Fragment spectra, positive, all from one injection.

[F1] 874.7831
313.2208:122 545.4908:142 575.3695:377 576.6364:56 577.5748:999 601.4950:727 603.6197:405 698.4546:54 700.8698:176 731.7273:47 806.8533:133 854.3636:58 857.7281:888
Tentative composition C55H104NO6+. A better scan would help confirm this. Much of the strong signal is not assigned to this ion. RT 31.7 min.

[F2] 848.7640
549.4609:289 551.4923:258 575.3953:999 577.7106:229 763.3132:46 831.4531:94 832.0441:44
Tentative composition C53H102NO6+. A better scan would help confirm this. Much of the strong signal is not assigned to this ion. RT 33.8 min.

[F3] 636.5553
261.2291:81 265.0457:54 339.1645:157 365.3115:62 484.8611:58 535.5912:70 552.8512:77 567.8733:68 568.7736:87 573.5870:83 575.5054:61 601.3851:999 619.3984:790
Tentative composition C39H74NO5+. A better scan would help confirm this. Much of the strong signal is not assigned to this ion. RT 34.6 min.

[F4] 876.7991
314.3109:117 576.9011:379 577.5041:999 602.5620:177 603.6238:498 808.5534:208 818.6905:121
Tentative composition C55H106NO6+. A better scan would help confirm this. RT 31.7 min.

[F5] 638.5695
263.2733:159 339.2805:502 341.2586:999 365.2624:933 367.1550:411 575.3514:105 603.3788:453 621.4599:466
Tentative composition C39H76NO5+. A better scan would help confirm this. Much of the strong signal is not assigned to this ion. RT 32.3 min.

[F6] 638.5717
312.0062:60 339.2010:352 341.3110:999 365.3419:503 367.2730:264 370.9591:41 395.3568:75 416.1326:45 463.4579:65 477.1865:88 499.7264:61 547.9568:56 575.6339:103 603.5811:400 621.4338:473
Tentative composition C39H76NO5+. RT 33.4 min.

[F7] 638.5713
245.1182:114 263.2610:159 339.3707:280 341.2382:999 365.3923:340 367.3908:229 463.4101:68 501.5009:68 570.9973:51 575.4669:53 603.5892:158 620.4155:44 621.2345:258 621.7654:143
Tentative composition C39H76NO5+. A better scan would help confirm this. RT 34.5 min.

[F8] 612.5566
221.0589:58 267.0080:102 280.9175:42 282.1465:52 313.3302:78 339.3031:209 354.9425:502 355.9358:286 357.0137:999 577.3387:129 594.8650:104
Tentative composition C37H74NO5+. A better scan would help confirm this. Much of the strong signal is not assigned to this ion. RT 34.2 min.

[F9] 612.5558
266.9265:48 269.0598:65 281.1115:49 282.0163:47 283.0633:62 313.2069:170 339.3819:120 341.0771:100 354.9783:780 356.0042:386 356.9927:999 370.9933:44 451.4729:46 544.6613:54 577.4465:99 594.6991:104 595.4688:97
Tentative composition C37H74NO5+. A better scan would help confirm this. Much of the strong signal is not assigned to this ion. RT 31.9 min.

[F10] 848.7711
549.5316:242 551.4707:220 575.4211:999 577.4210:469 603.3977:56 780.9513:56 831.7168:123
Tentative composition C53H102NO6+. A better scan would help confirm this. Much of the strong signal is not assigned to this ion. RT 31.6 min.

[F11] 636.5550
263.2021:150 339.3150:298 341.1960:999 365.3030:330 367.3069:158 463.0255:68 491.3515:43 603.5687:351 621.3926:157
Tentative composition C39H74NO5+. RT 32.4 min.

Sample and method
Organism: Mus musculus
Acquired on: LTQ-FT Thermo Scientific
Method: TG positive mode LC-MS, LTQ ion trap
Treatment: fed high-fat diet
Genotype: wild type
Material: hepatocyte lipid droplets
Project: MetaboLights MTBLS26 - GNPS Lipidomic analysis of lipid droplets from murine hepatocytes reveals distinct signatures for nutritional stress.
Keywords: murine
